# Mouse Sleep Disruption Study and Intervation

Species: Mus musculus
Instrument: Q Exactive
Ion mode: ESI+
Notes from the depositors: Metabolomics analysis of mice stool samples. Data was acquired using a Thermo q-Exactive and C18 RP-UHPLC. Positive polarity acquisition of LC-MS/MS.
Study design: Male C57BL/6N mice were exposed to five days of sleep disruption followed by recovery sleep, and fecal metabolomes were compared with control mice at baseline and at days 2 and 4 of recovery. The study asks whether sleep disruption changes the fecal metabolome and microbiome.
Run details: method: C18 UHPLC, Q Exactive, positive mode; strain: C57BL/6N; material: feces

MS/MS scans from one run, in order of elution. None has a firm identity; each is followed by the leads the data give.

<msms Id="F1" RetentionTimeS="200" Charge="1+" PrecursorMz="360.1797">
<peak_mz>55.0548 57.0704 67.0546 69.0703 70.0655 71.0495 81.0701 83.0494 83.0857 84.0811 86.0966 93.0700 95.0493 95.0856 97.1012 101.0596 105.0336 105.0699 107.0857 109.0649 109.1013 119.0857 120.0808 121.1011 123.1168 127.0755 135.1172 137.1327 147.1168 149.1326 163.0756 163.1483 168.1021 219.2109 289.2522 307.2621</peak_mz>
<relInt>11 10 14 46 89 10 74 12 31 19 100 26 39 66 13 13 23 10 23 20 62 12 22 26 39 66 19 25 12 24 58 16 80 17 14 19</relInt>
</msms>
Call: Best ion formula, uncertain: C20H26NO5+. (p = 0.55).
Peak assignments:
  168.1021 C9H14NO2+
  163.1483 C12H19+
  163.0756 C10H11O2+
  149.1326 C11H17+
  147.1168 C11H15+
  137.1327 C10H17+
  135.1172 C10H15+
  127.0755 C7H11O2+
  123.1168 C9H15+
  121.1011 C9H13+
  119.0857 C9H11+
  109.1013 C8H13+
  109.0649 C7H9O+
  107.0857 C8H11+
  105.0699 C8H9+
  105.0336 C7H5O+
  101.0596 C5H9O2+
  97.1012 C7H13+
  95.0856 C7H11+
  95.0493 C6H7O+
  93.0700 C7H9+
  86.0966 C5H12N+
  84.0811 C5H10N+
  83.0857 C6H11+
  83.0494 C5H7O+
  81.0701 C6H9+
  71.0495 C4H7O+
  70.0655 C4H8N+
  69.0703 C5H9+
  67.0546 C5H7+
  57.0704 C4H9+
  55.0548 C4H7+
Ranked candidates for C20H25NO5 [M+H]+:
  CC(C)C12OC1C1OC13C1(C)CCC4=C(COC4=O)C1CC1OC13C2N: 0.10
  not listed: 0.90

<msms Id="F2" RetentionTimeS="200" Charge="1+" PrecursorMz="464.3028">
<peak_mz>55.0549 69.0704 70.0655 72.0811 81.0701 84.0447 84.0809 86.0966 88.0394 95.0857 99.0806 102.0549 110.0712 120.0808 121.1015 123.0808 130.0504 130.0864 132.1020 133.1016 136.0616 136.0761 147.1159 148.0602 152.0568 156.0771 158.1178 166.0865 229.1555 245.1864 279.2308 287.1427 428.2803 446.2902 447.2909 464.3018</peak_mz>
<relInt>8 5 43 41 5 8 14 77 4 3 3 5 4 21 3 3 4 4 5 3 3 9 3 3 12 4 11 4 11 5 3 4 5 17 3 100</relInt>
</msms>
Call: Best ion formula, uncertain: C23H46NO6S+. This ion alone may not settle the call. (p = 0.62).
Peak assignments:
  464.3018 precursor
  279.2308 C18H31O2+
  166.0865 C9H12NO2+
  158.1178 C8H16NO2+
  136.0761 C8H10NO+
  133.1016 C10H13+
  132.1020 C6H14NO2+
  130.0864 C6H12NO2+
  130.0504 C5H8NO3+
  121.1015 C9H13+
  102.0549 C4H8NO2+
  99.0806 C6H11O+
  88.0394 C3H6NO2+
  86.0966 C5H12N+
  84.0809 C5H10N+
  84.0447 C4H6NO+
  81.0701 C6H9+
  72.0811 C4H10N+
  70.0655 C4H8N+
  69.0704 C5H9+
  55.0549 C4H7+

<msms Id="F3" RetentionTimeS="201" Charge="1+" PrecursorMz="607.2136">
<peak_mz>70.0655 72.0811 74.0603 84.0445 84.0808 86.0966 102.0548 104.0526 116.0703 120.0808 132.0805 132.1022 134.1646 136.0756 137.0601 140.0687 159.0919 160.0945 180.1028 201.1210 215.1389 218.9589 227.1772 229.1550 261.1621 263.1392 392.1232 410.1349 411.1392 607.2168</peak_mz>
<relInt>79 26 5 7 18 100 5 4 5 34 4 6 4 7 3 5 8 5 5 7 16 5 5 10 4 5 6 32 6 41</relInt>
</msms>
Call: Small ions: 159.0919 C10H11N2+, 132.1022 C6H14NO2+, 116.0703 C5H10NO2+, 86.0966 C5H12N+, 84.0808 C5H10N+, 84.0445 C4H6NO+, 72.0811 C4H10N+, 70.0655 C4H8N+. Tentative formulas, best first: C28H35N2O13+ (91% of fragment height).

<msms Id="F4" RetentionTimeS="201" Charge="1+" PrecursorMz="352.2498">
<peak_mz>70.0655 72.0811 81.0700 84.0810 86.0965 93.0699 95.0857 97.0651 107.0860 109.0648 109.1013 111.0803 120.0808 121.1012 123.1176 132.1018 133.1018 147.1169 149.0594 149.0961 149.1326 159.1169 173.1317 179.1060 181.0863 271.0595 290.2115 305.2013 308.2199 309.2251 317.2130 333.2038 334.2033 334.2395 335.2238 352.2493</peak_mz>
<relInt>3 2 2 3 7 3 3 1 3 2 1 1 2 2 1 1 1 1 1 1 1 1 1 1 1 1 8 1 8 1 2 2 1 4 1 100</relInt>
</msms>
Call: Best ion formula, uncertain: C20H34NO4+. A better scan would help confirm this. (p = 0.74).
Peak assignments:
  352.2493 precursor
  335.2238 C20H31O4+ (loss of NH3)
  334.2395 C20H32NO3+ (loss of H2O)
  317.2130 C20H29O3+ (loss of H2O + NH3)
  290.2115 C18H28NO2+ (loss of C2H6O2)
  181.0863 C10H13O3+
  179.1060 C11H15O2+
  173.1317 C13H17+
  159.1169 C12H15+
  149.1326 C11H17+
  149.0961 C10H13O+
  149.0594 C9H9O2+
  147.1169 C11H15+
  133.1018 C10H13+
  132.1018 C6H14NO2+
  123.1176 C9H15+
  121.1012 C9H13+
  111.0803 C7H11O+
  109.1013 C8H13+
  109.0648 C7H9O+
  107.0860 C8H11+
  97.0651 C6H9O+
  95.0857 C7H11+
  93.0699 C7H9+
  86.0965 C5H12N+
  84.0810 C5H10N+
  81.0700 C6H9+
  72.0811 C4H10N+
  70.0655 C4H8N+

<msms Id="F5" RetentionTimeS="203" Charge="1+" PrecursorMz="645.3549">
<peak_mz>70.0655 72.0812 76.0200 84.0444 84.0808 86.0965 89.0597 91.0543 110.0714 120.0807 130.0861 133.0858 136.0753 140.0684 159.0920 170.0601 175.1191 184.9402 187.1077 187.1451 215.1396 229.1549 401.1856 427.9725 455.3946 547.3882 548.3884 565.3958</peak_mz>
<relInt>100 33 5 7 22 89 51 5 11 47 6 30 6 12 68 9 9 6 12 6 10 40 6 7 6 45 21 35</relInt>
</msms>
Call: Mass differences fit SO3 to 565.3958. Small ions: 159.0920 C10H11N2+, 89.0597 C4H9O2+, 86.0965 C5H12N+, 84.0808 C5H10N+, 84.0444 C4H6NO+, 72.0812 C4H10N+, 70.0655 C4H8N+.

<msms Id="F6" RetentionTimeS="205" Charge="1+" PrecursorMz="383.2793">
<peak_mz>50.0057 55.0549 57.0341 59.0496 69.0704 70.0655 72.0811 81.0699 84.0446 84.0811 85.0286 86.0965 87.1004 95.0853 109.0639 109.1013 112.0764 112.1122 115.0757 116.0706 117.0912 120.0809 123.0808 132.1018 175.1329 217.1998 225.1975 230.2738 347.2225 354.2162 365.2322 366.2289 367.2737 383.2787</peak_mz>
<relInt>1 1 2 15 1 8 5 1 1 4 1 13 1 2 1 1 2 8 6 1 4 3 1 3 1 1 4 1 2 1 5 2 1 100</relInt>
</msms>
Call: Small ions: 123.0808 C8H11O+, 117.0912 C6H13O2+, 116.0706 C5H10NO2+, 115.0757 C6H11O2+, 112.1122 C7H14N+, 112.0764 C6H10NO+, 109.1013 C8H13+, 95.0853 C7H11+, 86.0965 C5H12N+, 85.0286 C4H5O2+, 84.0811 C5H10N+, 84.0446 C4H6NO+, 81.0699 C6H9+, 72.0811 C4H10N+, 70.0655 C4H8N+, 69.0704 C5H9+, 59.0496 C3H7O+, 57.0341 C3H5O+.

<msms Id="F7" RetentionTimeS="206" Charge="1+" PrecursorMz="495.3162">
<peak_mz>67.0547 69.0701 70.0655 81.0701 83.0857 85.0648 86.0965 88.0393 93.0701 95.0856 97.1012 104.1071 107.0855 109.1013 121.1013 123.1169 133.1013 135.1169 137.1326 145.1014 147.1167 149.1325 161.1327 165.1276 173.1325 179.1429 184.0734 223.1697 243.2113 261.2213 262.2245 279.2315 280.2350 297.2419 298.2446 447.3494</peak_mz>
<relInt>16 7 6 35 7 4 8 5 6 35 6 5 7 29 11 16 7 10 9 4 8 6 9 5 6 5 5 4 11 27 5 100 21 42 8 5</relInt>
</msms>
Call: Likely formula C24H46O10 ([M+H]+, ion C24H47O10+). (p = 0.78).
Peak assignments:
  297.2419 C18H33O3+
  261.2213 C18H29O+
  243.2113 C18H27+
  223.1697 C14H23O2+
  179.1429 C12H19O+
  173.1325 C13H17+
  165.1276 C11H17O+
  161.1327 C12H17+
  149.1325 C11H17+
  147.1167 C11H15+
  145.1014 C11H13+
  137.1326 C10H17+
  135.1169 C10H15+
  133.1013 C10H13+
  123.1169 C9H15+
  121.1013 C9H13+
  109.1013 C8H13+
  107.0855 C8H11+
  97.1012 C7H13+
  95.0856 C7H11+
  93.0701 C7H9+
  85.0648 C5H9O+
  83.0857 C6H11+
  81.0701 C6H9+
  69.0701 C5H9+
  67.0547 C5H7+

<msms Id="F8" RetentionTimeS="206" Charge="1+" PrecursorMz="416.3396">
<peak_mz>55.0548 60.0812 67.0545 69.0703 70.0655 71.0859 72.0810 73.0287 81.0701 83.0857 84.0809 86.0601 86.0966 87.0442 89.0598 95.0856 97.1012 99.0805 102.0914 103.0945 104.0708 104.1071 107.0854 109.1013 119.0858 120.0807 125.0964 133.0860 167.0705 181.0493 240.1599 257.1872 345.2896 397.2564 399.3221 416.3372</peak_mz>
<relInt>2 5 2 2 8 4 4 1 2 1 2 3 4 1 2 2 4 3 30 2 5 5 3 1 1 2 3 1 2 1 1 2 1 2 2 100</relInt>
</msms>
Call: Small ions: 125.0964 C8H13O+, 107.0854 C8H11+, 104.1071 C5H14NO+, 104.0708 C4H10NO2+, 97.1012 C7H13+, 95.0856 C7H11+, 89.0598 C4H9O2+, 86.0966 C5H12N+, 86.0601 C4H8NO+, 84.0809 C5H10N+, 81.0701 C6H9+, 72.0810 C4H10N+, 71.0859 C5H11+, 70.0655 C4H8N+, 69.0703 C5H9+, 67.0545 C5H7+, 60.0812 C3H10N+, 55.0548 C4H7+. Tentative formulas, best first: C23H46NO5+ (89% of fragment height).
